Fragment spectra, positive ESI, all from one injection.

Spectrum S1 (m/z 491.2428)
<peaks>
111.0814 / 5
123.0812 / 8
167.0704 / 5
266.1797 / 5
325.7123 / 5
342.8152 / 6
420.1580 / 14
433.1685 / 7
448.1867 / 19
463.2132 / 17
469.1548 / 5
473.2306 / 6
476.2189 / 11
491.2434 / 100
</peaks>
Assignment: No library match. Formula: undetermined. Losses from the precursor: C2H4 to 463.2132. Observed at 413 s.

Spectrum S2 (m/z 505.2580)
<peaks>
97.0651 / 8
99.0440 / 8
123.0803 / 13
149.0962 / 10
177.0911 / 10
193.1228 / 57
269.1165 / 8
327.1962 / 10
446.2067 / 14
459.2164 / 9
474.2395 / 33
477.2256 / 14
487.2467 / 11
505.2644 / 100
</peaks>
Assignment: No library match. Formula: undetermined. Losses from the precursor: C2H6O to 459.2164. Low-mass fragments fit 149.0962 C10H13O+, 99.0440 C5H7O2+, 97.0651 C6H9O+. Observed at 414 s.

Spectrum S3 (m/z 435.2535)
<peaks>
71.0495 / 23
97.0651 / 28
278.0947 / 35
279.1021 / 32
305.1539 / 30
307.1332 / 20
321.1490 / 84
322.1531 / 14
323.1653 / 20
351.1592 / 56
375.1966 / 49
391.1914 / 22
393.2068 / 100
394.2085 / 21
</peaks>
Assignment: Tentative composition C28H35O4+. Estimated probability 0.85. Observed at 415 s.
Assigned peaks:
  71.0495 = C4H7O+
  97.0651 = C6H9O+
  278.0947 = C18H14O3+•
  279.1021 = C18H15O3+ loss of C10H20O
  305.1539 = C21H21O2+ loss of C7H14O2
  307.1332 = C20H19O3+ loss of C8H16O
  321.1490 = C21H21O3+ loss of C7H14O
  323.1653 = C21H23O3+ loss of C7H12O
  351.1592 = C22H23O4+ loss of C6H12
  375.1966 = C25H27O3+ loss of C3H8O
  391.1914 = C25H27O4+ loss of C3H8
  393.2068 = C25H29O4+ loss of C3H6

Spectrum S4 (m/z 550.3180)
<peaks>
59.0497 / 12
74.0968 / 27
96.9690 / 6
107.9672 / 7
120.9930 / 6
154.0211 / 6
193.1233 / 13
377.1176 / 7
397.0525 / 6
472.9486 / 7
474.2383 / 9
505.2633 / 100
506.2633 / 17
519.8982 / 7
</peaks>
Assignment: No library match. Formula: undetermined. Low-mass fragments fit 74.0968 C4H12N+, 59.0497 C3H7O+. Observed at 415 s.

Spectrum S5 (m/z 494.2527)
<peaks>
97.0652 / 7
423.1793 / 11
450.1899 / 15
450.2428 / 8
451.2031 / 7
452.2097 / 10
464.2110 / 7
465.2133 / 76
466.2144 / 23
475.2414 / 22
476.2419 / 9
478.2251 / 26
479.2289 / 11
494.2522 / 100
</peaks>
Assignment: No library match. Formula: undetermined. Low-mass fragments fit 97.0652 C6H9O+. Observed at 416 s.

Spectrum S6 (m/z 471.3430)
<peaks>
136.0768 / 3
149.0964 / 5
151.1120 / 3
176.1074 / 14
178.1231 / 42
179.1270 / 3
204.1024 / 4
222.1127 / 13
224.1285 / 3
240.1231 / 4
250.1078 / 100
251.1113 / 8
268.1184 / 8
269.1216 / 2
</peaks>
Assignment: Tentative composition C25H47N2O6+. This ion alone may not settle the call. Estimated probability 0.66. Observed at 416 s.
Assigned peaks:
  149.0964 = C10H13O+
  176.1074 = C11H14NO+
  178.1231 = C11H16NO+
  222.1127 = C12H16NO3+
  240.1231 = C12H18NO4+
  250.1078 = C13H16NO4+

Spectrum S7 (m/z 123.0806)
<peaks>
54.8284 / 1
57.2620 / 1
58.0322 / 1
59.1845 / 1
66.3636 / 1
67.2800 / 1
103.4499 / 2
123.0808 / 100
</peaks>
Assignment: Ion formula C8H11O+; adduct and structure open. This scan alone may not settle the call. Observed at 417 s.

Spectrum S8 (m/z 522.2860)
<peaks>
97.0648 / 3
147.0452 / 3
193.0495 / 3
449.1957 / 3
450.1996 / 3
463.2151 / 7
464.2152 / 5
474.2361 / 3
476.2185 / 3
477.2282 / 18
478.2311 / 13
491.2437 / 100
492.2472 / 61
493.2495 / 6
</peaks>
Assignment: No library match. Formula: undetermined. Losses from the precursor: CH5N to 491.2437, C2H7N to 477.2282. Observed at 417 s.

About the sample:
Source: Homo sapiens
Instrument: Q Exactive
Sample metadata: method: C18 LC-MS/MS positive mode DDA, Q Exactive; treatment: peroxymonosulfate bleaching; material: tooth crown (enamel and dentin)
Study: phase 3 300 human teeth samples
Repository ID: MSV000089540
